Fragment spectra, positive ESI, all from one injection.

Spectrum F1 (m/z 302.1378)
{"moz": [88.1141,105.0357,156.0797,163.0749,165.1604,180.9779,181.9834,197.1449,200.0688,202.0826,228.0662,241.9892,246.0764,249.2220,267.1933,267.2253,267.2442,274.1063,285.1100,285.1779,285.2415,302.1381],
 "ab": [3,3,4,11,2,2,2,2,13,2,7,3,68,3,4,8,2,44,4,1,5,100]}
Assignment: Formula candidates: C17H20NO4+ 0.81. Assuming C17H20NO4+: peaks explained: 274.1063 C15H16NO4+, 246.0764 C13H12NO4+, 228.0662 C13H10NO3+, 163.0749 C10H11O2+. Precursor loses C4H8 to 246.0764. Retention 52 s.

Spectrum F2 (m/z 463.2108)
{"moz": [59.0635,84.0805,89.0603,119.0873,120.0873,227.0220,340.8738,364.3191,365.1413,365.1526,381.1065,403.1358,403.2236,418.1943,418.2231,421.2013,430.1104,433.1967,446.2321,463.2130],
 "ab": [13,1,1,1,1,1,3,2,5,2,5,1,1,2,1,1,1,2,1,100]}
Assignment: Precursor loses CH3NO to 418.1943. Low-mass fragments fit 89.0603 C4H9O2+, 84.0805 C5H10N+. Retention 57 s.

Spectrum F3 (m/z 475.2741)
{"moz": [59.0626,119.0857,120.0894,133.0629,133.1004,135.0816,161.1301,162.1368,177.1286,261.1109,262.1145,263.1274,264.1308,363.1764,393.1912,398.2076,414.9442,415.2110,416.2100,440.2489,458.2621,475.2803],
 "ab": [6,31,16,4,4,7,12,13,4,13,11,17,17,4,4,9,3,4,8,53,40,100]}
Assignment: Low-mass fragments fit 135.0816 C9H11O+, 119.0857 C9H11+. Retention 57 s.

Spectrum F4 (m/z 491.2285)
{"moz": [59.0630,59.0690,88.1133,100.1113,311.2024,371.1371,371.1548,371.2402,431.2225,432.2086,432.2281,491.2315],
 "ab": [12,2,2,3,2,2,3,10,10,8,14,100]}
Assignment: Low-mass fragments fit 100.1113 C6H14N+, 88.1133 C5H14N+. Retention 60 s.

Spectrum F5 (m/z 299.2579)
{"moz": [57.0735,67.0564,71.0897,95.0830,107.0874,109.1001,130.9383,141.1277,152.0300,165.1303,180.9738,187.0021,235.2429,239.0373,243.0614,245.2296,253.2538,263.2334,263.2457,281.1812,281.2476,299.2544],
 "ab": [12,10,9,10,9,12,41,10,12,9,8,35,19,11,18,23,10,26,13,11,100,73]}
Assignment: Precursor loses CH2O2 to 253.2538, 3 H2O to 245.2296, CH2O2 + H2O to 235.2429. Retention 64 s.

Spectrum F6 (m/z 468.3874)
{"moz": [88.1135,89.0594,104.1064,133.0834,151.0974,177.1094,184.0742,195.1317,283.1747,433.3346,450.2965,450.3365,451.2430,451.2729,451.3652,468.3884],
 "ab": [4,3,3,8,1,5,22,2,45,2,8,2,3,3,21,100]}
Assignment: Precursor loses NH3 to 451.3652. Low-mass fragments fit 104.1064 C5H14NO+, 89.0594 C4H9O2+. Retention 70 s.

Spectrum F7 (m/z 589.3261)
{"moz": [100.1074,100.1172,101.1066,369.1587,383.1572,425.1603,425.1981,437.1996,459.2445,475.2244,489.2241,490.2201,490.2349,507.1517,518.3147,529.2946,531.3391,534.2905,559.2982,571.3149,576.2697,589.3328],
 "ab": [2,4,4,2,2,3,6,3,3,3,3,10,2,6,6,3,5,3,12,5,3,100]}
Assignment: Low-mass fragments fit 101.1066 C5H13N2+. Retention 89 s.

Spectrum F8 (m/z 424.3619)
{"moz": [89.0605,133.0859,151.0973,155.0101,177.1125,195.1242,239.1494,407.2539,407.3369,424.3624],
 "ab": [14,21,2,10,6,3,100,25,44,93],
 "label": ["","","","","","","C10H23O6+","","C22H47O6+ (loss of NH3)","C22H50NO6+ (precursor)"]}
Assignment: Likely Laureth-5, CCCCCCCCCCCCOCCOCCOCCOCCOCCO or a close isomer (C22H46O6, [M+NH4]+). Class: Organooxygen compounds. Retention 95 s.
Ranked candidates for C22H46O6 [M+NH4]+: Laureth-5, CCCCCCCCCCCCOCCOCCOCCOCCOCCO: 77%; CCCCCCCC(C)CCCOCCOCCOCCOCCOCCO: 4%; CCCCCCCCCC(C)COCCOCCOCCOCCOCCO: 4%; CCCCCCCCC(C)CCOCCOCCOCCOCCOCCO: 3%; other: 12%

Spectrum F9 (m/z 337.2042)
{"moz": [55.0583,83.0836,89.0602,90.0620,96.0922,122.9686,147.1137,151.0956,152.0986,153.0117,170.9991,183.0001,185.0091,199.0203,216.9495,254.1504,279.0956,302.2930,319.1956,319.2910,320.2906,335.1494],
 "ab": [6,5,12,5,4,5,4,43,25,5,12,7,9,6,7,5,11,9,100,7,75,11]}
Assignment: Precursor loses H2O to 319.1956. Low-mass fragments fit 89.0602 C4H9O2+. Retention 113 s.

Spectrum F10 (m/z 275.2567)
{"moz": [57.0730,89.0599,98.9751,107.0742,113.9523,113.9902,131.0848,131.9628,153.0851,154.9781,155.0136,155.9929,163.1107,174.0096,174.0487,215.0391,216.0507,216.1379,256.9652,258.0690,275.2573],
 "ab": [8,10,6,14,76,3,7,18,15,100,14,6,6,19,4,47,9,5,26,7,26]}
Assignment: Best ion formula, uncertain: C16H35O3+. This spectrum alone may not be enough to confirm it. Much of the strong signal is not assigned to this ion. Retention 115 s.

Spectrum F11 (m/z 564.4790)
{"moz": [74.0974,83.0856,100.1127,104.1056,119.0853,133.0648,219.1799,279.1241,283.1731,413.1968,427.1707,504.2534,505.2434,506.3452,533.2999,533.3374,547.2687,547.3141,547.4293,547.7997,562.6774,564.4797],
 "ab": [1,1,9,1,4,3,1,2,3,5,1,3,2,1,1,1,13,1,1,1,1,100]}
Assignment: Low-mass fragments fit 119.0853 C9H11+, 100.1127 C6H14N+, 83.0856 C6H11+, 74.0974 C4H12N+. Retention 121 s.

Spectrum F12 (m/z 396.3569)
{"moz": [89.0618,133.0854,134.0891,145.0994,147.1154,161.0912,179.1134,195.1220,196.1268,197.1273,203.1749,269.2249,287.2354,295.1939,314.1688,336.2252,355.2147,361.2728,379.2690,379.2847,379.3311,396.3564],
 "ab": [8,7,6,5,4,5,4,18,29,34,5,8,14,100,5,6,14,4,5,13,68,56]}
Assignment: Best ion formula, uncertain: C21H48NO5+. The selected precursor is its M+2 isotope peak. Retention 128 s.

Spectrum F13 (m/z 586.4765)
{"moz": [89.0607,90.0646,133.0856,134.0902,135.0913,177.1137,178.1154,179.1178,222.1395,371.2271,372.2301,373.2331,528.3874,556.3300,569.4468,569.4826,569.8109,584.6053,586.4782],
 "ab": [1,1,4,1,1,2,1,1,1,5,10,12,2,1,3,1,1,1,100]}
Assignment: Low-mass fragments fit 135.0913 C8H11N2+, 89.0607 C4H9O2+. Retention 139 s.

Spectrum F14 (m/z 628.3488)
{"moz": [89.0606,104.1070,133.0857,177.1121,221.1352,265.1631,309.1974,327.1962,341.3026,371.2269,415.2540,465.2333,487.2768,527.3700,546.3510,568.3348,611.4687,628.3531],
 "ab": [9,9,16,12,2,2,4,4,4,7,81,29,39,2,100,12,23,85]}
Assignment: Precursor loses C2H4O2 to 568.3348. Low-mass fragments fit 104.1070 C5H14NO+, 89.0606 C4H9O2+. Retention 141 s.

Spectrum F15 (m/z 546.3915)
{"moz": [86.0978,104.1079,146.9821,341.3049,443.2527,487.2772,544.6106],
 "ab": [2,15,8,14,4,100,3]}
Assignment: Best ion formula, uncertain: C27H58NNaO6P+. Retention 144 s.

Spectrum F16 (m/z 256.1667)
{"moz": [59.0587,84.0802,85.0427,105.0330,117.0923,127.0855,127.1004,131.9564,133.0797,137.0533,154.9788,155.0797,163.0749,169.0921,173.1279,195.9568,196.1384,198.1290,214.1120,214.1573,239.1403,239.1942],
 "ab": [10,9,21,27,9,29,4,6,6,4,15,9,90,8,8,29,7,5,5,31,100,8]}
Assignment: Precursor loses C2H2O to 214.1573. Low-mass fragments fit 84.0802 C5H10N+. Retention 174 s.

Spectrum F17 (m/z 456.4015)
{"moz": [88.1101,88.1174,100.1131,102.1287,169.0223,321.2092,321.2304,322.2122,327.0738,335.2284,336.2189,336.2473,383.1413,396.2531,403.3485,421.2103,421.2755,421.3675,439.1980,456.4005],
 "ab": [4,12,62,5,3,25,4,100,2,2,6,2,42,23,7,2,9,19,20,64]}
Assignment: Precursor loses H2O + NH3 to 421.3675. Low-mass fragments fit 102.1287 C6H16N+, 100.1131 C6H14N+. Retention 175 s.

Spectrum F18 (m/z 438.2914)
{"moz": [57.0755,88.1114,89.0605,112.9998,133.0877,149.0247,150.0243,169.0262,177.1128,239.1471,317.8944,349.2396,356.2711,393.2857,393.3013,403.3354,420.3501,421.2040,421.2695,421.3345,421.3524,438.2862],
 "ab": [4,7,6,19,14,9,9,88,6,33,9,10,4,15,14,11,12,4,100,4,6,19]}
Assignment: Precursor loses NH3 to 421.2695. Low-mass fragments fit 89.0605 C4H9O2+, 88.1114 C5H14N+. Retention 200 s.

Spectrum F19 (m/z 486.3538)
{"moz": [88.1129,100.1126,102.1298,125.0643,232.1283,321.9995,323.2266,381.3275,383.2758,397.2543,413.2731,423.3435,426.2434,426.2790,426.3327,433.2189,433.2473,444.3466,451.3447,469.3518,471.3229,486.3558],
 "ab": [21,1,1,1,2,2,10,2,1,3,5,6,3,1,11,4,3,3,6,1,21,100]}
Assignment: Precursor loses C2H2O to 444.3466. Low-mass fragments fit 100.1126 C6H14N+, 88.1129 C5H14N+. Retention 216 s.

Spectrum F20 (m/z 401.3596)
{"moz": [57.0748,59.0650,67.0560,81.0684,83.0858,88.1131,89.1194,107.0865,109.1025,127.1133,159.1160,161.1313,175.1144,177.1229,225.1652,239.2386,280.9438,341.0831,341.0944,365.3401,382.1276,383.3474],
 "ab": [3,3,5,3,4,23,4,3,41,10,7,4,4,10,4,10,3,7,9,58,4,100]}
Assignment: Precursor loses 2 H2O to 365.3401. Low-mass fragments fit 88.1131 C5H14N+. Retention 217 s.

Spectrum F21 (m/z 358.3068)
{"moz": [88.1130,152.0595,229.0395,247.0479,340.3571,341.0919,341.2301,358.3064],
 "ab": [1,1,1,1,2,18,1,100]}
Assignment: The ion is C22H41NNaO+. Another ion of the same compound would help confirm this. Retention 231 s.

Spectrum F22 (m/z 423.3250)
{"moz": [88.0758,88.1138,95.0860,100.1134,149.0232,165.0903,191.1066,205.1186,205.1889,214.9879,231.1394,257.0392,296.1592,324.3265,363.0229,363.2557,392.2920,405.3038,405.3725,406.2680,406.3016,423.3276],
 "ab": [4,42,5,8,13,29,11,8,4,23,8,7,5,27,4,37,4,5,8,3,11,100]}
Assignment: Precursor loses NH3 to 406.3016. Low-mass fragments fit 95.0860 C7H11+, 88.0758 C4H10NO+. Retention 240 s.

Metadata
Organism or sample type: Rattus norvegicus
Sex: Female
Material: plasma
Strain: low responder to training (LRT)
Method: RP LC-QTOF
Treatment: untrained control
Time: 106 week of age
Project: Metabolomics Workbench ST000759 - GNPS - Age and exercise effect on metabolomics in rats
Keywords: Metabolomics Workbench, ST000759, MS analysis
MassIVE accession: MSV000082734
